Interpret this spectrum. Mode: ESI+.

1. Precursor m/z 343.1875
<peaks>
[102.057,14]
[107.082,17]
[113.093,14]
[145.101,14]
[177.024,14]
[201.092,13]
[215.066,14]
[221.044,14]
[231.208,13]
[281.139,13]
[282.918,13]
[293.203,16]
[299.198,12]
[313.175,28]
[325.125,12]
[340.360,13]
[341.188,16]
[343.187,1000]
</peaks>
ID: Best ion formula, uncertain: C19H28NaO4+. Retention 237 s.

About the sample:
Species: Cyanobacteria
Mass spectrometer: maXis
Preparation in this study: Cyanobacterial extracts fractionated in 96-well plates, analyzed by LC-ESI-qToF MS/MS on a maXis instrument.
Method: LC-ESI-qToF MS/MS, maXis
Project: Cyanobacteria
MassIVE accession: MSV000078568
